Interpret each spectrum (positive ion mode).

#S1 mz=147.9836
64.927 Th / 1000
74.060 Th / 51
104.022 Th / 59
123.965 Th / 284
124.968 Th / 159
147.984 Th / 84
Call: Likely inorganic or metal-containing ion. Confidence 0.80. RT = 7.5 min CE 53.

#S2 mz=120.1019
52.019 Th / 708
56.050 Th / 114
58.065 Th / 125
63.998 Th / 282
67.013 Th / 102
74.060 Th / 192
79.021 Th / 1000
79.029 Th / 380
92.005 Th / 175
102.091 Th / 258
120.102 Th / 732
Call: Ion C5H14NO2+, likely [M+H]+ of C5H13NO2; structure open. RT = 7.5 min CE 53.

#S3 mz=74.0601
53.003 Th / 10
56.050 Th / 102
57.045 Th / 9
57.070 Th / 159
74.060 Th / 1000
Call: Ion C3H8NO+, likely [M+H]+ of C3H7NO; structure open. The spectrum may be mixed. RT = 7.6 min CE 53.

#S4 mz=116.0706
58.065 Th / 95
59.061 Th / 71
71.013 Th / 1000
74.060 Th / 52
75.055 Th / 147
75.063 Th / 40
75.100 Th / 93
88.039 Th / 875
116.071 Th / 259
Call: Ion C5H10NO2+, likely [M+H]+ of C5H9NO2; structure open. Confidence 0.90. RT = 7.6 min CE 53.
Assigned peaks: 116.071: precursor | 88.039: C3H6NO2+ loss of C2H4 | 74.060: C3H8NO+ loss of C2H2O | 71.013: C3H3O2+ loss of C2H7N | 58.065: C3H8N+ loss of C2H2O2
Chance of each structure for C5H9NO2 [M+H]+: 3-ethoxyprop-2-enamide, CCOC=CC(N)=O (0.10) | something else (0.90)

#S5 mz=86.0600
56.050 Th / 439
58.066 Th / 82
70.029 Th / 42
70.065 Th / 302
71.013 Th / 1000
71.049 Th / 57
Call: Tentative composition C4H8NO+. Some main peaks are unassigned, so the spectrum may be mixed. RT = 7.6 min CE 53.

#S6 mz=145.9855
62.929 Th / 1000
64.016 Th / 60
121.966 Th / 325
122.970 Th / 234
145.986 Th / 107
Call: Likely inorganic or metal-containing ion. Confidence 0.80. RT = 7.6 min CE 53.

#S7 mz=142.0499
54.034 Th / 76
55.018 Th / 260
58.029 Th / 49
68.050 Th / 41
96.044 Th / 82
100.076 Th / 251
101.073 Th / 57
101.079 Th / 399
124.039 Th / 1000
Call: Ion C6H8NO3+, likely [M+H]+ of C6H7NO3; structure open. Confidence 0.77. The spectrum may be mixed. RT = 7.6 min CE 53.
Assigned peaks: 124.039: C6H6NO2+ loss of H2O | 96.044: C5H6NO+ loss of CH2O2 | 68.050: C4H6N+ loss of C2H2O3 | 58.029: C2H4NO+ loss of C4H4O2 | 55.018: C3H3O+ loss of C3H5NO2 | 54.034: C3H4N+ loss of C3H4O3

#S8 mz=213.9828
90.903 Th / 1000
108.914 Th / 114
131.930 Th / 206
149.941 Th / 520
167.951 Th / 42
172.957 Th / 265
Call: Likely inorganic or metal-containing ion. Confidence 0.80. RT = 7.7 min CE 53.

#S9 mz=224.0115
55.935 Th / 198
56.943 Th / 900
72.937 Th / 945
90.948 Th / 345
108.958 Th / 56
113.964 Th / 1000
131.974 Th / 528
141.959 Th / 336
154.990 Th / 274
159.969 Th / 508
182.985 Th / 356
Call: Likely inorganic or metal-containing ion. Confidence 0.80. RT = 7.7 min CE 53.

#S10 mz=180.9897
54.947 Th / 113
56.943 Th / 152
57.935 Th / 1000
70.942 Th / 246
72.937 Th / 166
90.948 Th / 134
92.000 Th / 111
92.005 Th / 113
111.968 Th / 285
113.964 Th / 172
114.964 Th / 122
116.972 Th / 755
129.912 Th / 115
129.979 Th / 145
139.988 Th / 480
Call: Likely inorganic or metal-containing ion. Confidence 0.80. RT = 7.7 min CE 53.

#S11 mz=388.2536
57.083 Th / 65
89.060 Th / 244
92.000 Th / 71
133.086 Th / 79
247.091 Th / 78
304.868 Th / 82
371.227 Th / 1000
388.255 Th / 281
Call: Likely Octaethylene glycol, OCCOCCOCCOCCOCCOCCOCCOCCO or a close isomer (C16H34O9, [M+NH4]+). Class: Organooxygen compounds. Confidence 0.90. RT = 7.7 min CE 53.
Assigned peaks: 388.255: precursor | 371.227: C16H35O9+ loss of NH3 | 133.086: C6H13O3+ | 89.060: C4H9O2+
Chance of each structure for C16H34O9 [M+NH4]+: Octaethylene glycol, OCCOCCOCCOCCOCCOCCOCCOCCO (0.44) | something else (0.56)

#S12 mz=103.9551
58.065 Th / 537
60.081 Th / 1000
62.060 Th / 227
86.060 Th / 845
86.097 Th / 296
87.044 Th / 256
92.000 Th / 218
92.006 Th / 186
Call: No confident formula. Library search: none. The spectrum may be mixed. RT = 7.7 min CE 53.

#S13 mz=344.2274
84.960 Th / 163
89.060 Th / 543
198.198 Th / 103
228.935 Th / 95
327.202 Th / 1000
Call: [M+NH4]+ of C14H30O8, probably heptaethylene glycol, OCCOCCOCCOCCOCCOCCOCCO. A better scan would help confirm this. Confidence 0.87. RT = 7.7 min CE 53.
Assigned peaks: 327.202: C14H31O8+ loss of NH3 | 89.060: C4H9O2+ (piece *CCOCCO)
Chance of each structure for C14H30O8 [M+NH4]+: heptaethylene glycol, OCCOCCOCCOCCOCCOCCOCCO (0.87) | something else (0.13)

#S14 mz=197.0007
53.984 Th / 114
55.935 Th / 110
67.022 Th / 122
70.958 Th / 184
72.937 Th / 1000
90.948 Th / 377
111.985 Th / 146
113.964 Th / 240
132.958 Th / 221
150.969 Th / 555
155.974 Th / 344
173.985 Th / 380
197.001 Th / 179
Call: Likely inorganic or metal-containing ion. Confidence 0.80. RT = 7.7 min CE 53.

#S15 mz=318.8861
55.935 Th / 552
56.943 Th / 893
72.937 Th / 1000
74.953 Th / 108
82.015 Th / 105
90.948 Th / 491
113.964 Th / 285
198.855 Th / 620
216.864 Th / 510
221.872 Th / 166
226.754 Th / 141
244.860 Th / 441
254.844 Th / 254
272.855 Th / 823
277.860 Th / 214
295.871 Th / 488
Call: Likely inorganic or metal-containing ion. Confidence 0.80. RT = 7.8 min CE 53.

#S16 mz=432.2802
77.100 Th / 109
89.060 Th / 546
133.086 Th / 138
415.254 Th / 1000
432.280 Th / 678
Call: [M+NH4]+ of C18H38O10; best candidate, uncertain: Nonaethylene glycol, OCCOCCOCCOCCOCCOCCOCCOCCOCCO. The call may need more than this one scan. Confidence 0.52. RT = 7.8 min CE 53.
Assigned peaks: 432.280: precursor | 415.254: C18H39O10+ loss of NH3 | 133.086: C6H13O3+ | 89.060: C4H9O2+
Chance of each structure for C18H38O10 [M+NH4]+: Nonaethylene glycol, OCCOCCOCCOCCOCCOCCOCCOCCOCCO (0.52) | something else (0.48)

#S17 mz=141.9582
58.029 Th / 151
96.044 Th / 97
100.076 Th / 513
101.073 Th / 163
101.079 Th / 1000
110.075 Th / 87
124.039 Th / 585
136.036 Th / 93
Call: No confident formula. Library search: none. The spectrum may be mixed. RT = 7.8 min CE 53.

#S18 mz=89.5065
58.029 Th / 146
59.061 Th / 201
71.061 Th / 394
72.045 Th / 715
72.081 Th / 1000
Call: No confident formula. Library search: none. RT = 7.8 min CE 53.

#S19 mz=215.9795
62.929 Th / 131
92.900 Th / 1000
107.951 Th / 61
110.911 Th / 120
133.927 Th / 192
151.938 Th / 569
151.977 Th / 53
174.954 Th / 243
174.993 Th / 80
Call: Likely inorganic or metal-containing ion. Confidence 0.80. RT = 7.8 min CE 53.

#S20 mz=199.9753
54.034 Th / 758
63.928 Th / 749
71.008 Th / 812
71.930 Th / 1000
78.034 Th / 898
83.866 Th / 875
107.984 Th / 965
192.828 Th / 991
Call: Likely inorganic or metal-containing ion. Confidence 0.65. RT = 7.9 min CE 53.

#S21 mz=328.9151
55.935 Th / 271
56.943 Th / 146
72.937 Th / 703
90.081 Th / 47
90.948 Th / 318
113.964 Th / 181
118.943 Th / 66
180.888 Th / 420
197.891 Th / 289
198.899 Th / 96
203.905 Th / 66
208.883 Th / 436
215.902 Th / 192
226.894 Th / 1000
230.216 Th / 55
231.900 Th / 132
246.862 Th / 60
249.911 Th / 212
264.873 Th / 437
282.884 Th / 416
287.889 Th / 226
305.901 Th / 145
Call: Likely inorganic or metal-containing ion. Confidence 0.80. RT = 7.9 min CE 53.

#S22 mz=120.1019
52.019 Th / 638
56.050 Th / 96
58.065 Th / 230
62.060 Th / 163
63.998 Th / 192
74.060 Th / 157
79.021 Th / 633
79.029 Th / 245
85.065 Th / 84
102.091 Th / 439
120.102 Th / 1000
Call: Ion C5H14NO2+, likely [M+H]+ of C5H13NO2; structure open. RT = 7.9 min CE 53.

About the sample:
Acquired on: Thermo Q Exactive Orbitrap
Run type: blank
Project: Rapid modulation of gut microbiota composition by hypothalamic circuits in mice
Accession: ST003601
